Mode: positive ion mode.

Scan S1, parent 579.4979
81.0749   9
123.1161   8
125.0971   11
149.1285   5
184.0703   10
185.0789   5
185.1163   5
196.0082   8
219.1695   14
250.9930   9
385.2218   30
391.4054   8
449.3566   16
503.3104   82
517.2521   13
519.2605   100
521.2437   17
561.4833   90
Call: Best ion formula, uncertain: C36H67O5+. A better scan would help confirm this. Eluted at 3.2 min.

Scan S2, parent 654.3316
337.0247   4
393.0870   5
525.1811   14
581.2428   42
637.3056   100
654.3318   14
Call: [M+NH4]+ of C33H50O8P2; best candidate, uncertain: CC(C)(C)c1ccc(OP2(=O)OCC3(CO2)COP(=O)(Oc2ccc(C(C)(C)C)cc2C(C)(C)C)OC3)c(C(C)(C)C)c1. Eluted at 2.6 min.
Candidates for C33H50O8P2 [M+NH4]+, with the chance of each: 63% CC(C)(C)c1ccc(OP2(=O)OCC3(CO2)COP(=O)(Oc2ccc(C(C)(C)C)cc2C(C)(C)C)OC3)c(C(C)(C)C)c1; 37% not listed
Fragment ions: 393.0870 C15H23O8P2+; 525.1811 C25H35O8P2+; 581.2428 C29H43O8P2+; 637.3056 C33H51O8P2+; 654.3318 precursor

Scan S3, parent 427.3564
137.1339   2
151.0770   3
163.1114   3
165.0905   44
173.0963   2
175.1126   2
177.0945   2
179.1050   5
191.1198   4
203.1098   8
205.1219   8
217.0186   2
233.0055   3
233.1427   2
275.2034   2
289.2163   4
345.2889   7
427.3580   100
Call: Likely formula C29H46O2 ([M+H]+, ion C29H47O2+). Likely class: Prenol lipids. Eluted at 2.6 min.
Candidates for C29H46O2 [M+H]+, with the chance of each: 29% CC(C)=CCCC(C)=CCCC(C)CCCC1(C)CCc2c(C)c(O)c(C)c(C)c2O1; 9% Cc1c(C)c2c(c(C)c1O)CCC(C)(CCCC(C)CC=CC(C)C=CCC(C)C)O2; 3% CC(C)=CCCC(C)CCCC(C)=CCCC1(C)CCc2c(C)c(O)c(C)c(C)c2O1 (in silico); 59% not listed
Fragment ions: 163.1114 C11H15O+; 165.0905 C10H13O2+; 205.1219 C13H17O2+; 289.2163 C19H29O2+; 427.3580 precursor

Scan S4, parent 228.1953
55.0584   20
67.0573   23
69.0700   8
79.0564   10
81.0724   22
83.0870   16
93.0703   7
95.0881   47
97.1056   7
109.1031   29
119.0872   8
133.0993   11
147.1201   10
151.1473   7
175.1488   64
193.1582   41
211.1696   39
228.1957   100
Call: Ion formula C13H26NO2+; adduct and structure open. A better scan would help confirm this. Eluted at 3.0 min.

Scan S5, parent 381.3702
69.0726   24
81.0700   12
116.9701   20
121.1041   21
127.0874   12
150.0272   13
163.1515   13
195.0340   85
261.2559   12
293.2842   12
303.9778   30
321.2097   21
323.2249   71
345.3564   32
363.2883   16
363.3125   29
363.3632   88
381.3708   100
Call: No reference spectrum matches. No confident formula. By mass alone: 127.0874 C6H11N2O+, 81.0700 C6H9+. Eluted at 3.3 min.

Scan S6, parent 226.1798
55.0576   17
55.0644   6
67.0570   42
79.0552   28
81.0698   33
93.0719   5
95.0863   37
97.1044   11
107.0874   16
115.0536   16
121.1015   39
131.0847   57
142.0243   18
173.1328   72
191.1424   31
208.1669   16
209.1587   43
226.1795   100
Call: Ion formula C13H24NO2+; adduct and structure open. A better scan would help confirm this. Eluted at 3.0 min.
Fragment ions: 79.0552 C6H7+; 81.0698 C6H9+; 95.0863 C7H11+; 115.0536 C9H7+; 121.1015 C9H13+; 173.1328 C13H17+; 191.1424 C13H19O+; 226.1795 precursor

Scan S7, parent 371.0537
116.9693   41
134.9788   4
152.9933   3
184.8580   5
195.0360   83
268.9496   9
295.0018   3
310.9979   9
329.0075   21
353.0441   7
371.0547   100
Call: Likely metal adduct ion. Eluted at 3.4 min.

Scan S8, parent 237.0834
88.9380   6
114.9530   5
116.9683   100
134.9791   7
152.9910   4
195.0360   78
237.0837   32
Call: Probably not a sample metabolite as such: calcium adduct ion, CaC8H21O3S+. Eluted at 2.9 min.

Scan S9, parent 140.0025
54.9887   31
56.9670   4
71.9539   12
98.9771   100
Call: Likely inorganic or metal-containing ion. Eluted at 2.9 min.

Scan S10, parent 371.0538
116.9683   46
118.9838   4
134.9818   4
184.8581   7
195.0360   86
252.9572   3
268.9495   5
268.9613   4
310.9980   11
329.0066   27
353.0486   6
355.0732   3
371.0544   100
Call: Likely metal adduct ion. Eluted at 2.9 min.

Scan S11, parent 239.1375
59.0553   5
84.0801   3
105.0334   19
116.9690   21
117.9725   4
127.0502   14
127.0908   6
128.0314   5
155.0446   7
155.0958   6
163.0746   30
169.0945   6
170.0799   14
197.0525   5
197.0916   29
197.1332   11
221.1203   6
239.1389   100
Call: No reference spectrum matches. No confident formula. Precursor loses C3H6 to 197.0916. By mass alone: 127.0502 C5H7N2O2+, 84.0801 C5H10N+. Eluted at 3.0 min.

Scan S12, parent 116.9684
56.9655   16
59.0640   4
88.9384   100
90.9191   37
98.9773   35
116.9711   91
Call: Likely inorganic or metal-containing ion. Eluted at 3.2 min.

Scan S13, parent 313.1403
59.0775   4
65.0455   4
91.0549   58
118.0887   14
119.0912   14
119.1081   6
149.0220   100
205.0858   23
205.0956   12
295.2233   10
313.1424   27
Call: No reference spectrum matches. No confident formula. By mass alone: 91.0549 C7H7+. Commonly read as 91.0549 (benzyl or tropylium), though other structures fit. Eluted at 3.0 min.

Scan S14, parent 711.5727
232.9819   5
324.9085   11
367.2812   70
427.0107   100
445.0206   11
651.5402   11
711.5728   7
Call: Best ion formula, uncertain: C40H80NaO8+. Eluted at 3.2 min.

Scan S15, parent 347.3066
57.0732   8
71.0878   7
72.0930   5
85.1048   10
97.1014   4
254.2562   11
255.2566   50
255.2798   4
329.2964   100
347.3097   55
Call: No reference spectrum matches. Tentative formulas, best first: C22H39N2O+ (54% of fragment height). Precursor loses H2O to 329.2964. Eluted at 3.2 min.

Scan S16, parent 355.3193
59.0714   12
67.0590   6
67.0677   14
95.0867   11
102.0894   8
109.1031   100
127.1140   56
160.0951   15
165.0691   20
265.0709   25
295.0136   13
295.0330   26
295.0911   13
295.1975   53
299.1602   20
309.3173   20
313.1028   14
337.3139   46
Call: Best ion formula, uncertain: C22H43O3+. Eluted at 2.7 min.

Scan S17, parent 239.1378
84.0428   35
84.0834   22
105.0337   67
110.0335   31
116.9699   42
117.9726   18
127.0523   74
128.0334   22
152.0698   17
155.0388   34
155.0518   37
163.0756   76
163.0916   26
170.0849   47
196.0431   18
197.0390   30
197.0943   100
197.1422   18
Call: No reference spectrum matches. No confident formula. Eluted at 3.4 min.

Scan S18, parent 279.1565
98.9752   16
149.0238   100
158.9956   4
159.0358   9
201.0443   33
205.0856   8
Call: Probably not a sample metabolite as such: calcium adduct ion, CaC10H27N2O4+. Eluted at 2.9 min.

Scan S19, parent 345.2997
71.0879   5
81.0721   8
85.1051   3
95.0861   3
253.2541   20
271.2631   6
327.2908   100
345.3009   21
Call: Tentatively the lipid MG 17:0 (C20H40O4, [M+H]+). Eluted at 3.3 min.
Fragment ions: 253.2541 C17H33O+; 271.2631 C17H35O2+; 327.2908 C20H39O3+; 345.3009 precursor

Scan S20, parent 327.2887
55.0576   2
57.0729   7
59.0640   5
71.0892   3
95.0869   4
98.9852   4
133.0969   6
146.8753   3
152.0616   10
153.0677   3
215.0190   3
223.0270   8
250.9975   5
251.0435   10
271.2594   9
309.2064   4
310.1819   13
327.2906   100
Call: Best ion formula, uncertain: C20H39O3+. A better scan would help confirm this. Eluted at 3.1 min.

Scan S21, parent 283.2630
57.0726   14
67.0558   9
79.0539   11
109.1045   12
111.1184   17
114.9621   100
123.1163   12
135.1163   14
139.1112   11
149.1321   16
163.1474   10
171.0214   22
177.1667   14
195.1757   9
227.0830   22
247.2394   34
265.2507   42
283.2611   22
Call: Ion formula C18H35O2+; adduct and structure open. Possibly formed in the source. Much of the strong signal is not assigned to this ion. Eluted at 3.1 min.

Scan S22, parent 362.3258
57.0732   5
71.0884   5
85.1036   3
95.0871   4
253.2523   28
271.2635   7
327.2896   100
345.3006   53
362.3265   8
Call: Likely the lipid MG 17:0 (C20H40O4, [M+NH4]+). Eluted at 3.2 min.
Fragment ions: 253.2523 C17H33O+; 271.2635 C17H35O2+; 327.2896 C20H39O3+; 345.3006 C20H41O4+; 362.3265 precursor

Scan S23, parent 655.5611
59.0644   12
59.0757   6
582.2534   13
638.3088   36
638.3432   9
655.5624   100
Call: Best ion formula, uncertain: C38H75N2O6+. Another ion of the same compound would help confirm this. Eluted at 3.1 min.

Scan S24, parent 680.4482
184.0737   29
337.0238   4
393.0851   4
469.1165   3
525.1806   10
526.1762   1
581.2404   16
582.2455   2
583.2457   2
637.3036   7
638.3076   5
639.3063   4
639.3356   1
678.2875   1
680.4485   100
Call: Best ion formula, uncertain: C34H67NO10P+. Eluted at 2.6 min.

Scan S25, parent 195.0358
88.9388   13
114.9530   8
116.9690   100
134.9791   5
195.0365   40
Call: Likely inorganic or metal-containing ion. Eluted at 3.0 min.

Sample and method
Organism or sample type: Homo sapiens
Run details: material: plasma; method: QTOF positive mode
Dataset: Metabolomics Workbench ST000661 - GNPS - CHOICE clinical weight loss study
